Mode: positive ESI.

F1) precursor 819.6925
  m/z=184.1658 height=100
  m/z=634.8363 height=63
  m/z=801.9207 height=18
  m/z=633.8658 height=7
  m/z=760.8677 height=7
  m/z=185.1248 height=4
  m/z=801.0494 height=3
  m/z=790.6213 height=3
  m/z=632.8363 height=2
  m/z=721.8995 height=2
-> Tentative composition C46H96N2O7P+. A better scan would help confirm this. Much of the strong signal is not assigned to this ion. RT 61.6 min.

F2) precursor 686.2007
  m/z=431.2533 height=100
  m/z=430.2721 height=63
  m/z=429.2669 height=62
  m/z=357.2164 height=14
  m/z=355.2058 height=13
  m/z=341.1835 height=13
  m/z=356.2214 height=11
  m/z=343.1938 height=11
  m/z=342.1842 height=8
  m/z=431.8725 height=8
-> Likely siloxane background ion. A better scan would help confirm this. RT 61.7 min.

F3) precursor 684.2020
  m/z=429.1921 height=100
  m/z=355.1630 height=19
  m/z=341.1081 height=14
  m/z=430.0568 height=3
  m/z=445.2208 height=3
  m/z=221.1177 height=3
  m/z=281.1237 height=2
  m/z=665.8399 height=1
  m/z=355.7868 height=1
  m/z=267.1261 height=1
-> Likely siloxane background ion. A better scan would help confirm this. RT 61.7 min.

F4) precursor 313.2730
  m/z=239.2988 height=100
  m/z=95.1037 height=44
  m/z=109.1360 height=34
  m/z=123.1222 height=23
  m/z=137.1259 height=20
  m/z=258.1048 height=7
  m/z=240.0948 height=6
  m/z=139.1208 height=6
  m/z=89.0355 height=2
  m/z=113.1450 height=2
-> The ion is C19H37O3+. A better scan would help confirm this. Much of the strong signal is not assigned to this ion. RT 61.6 min.

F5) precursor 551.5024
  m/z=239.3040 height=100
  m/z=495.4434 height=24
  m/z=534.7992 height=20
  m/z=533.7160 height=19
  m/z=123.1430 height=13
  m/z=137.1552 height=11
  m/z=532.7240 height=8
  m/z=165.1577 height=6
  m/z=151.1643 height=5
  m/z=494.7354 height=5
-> Tentative composition C35H67O4+. RT 61.6 min.

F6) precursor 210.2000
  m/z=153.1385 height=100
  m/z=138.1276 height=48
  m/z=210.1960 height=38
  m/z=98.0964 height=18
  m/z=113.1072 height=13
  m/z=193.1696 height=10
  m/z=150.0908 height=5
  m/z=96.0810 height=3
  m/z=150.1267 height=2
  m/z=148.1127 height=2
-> Unassigned. RT 61.4 min.

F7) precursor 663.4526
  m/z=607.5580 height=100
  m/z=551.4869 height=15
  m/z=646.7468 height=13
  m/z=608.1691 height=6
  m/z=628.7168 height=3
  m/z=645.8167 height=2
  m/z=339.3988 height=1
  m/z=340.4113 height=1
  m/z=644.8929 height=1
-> The ion is C42H64O4P+. A better scan would help confirm this. Much of the strong signal is not assigned to this ion. RT 61.4 min.

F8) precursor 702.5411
  m/z=364.3934 height=100 annotation=C25H50N+
  m/z=684.7950 height=18
  m/z=390.4498 height=6
  m/z=365.3417 height=4 annotation=C24H45O2+
  m/z=392.4459 height=3
  m/z=683.8972 height=3
  m/z=685.7794 height=2
  m/z=561.8046 height=1
  m/z=584.9004 height=1
  m/z=585.8592 height=1
-> Likely formula C39H76NO7P ([M+H]+, ion C39H77NO7P+). Likely class: Glycerophospholipids. A better scan would help confirm this. RT 61.6 min.

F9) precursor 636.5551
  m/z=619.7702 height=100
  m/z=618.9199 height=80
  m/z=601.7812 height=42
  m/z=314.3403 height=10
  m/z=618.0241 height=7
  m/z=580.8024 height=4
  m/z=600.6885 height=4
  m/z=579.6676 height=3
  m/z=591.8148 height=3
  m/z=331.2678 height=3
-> Tentative composition C39H74NO5+. A better scan would help confirm this. RT 61.6 min.

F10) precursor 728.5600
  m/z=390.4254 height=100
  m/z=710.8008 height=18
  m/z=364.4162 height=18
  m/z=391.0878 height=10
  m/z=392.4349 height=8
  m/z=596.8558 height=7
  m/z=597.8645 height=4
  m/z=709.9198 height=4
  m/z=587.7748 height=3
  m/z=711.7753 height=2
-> The ion is C41H79NO7P+. A better scan would help confirm this. RT 61.6 min.

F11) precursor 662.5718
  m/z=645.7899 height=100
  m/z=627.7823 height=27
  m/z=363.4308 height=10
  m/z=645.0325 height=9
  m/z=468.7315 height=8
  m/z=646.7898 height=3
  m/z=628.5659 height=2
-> The ion is C41H76NO5+. A better scan would help confirm this. Much of the strong signal is not assigned to this ion. RT 61.4 min.

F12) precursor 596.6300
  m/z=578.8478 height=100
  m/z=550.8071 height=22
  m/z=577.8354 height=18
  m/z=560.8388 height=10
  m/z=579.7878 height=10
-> Likely inorganic or metal-containing ion. RT 61.3 min.

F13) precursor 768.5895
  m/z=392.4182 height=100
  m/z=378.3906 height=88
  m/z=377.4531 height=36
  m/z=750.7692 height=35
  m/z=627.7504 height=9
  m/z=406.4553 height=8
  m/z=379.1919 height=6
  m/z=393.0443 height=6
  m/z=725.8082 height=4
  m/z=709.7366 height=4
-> Tentative composition C44H83NO7P+. Much of the strong signal is not assigned to this ion. RT 61.5 min.

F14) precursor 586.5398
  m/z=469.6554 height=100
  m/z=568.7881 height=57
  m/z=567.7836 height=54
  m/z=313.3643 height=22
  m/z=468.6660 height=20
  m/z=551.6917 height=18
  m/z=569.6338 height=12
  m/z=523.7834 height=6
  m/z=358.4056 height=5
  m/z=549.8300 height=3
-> Tentative composition C35H72NO5+. Much of the strong signal is not assigned to this ion. RT 61.6 min.

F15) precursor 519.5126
  m/z=109.1012 height=100 annotation=C8H13+
  m/z=95.0856 height=87 annotation=C7H11+
  m/z=123.1168 height=76 annotation=C9H15+
  m/z=137.1324 height=73 annotation=C10H17+
  m/z=97.1012 height=39 annotation=C7H13+
  m/z=151.1482 height=32 annotation=C11H19+
  m/z=113.0598 height=30 annotation=C6H9O2+
  m/z=111.1169 height=27 annotation=C8H15+
  m/z=107.0856 height=18 annotation=C8H11+
  m/z=137.0960 height=18 annotation=C9H13O+
-> Tentative composition C35H67O2+. RT 61.5 min.

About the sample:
Sample origin: Homo sapiens
Acquired on: LTQ Orbitrap Velos
Method: lipidomics LC-MS/MS positive mode, HSS T3 column, LTQ Orbitrap Velos
Time: 48 h
Treatment: mock infection
Material: primary human airway epithelial cells
Study: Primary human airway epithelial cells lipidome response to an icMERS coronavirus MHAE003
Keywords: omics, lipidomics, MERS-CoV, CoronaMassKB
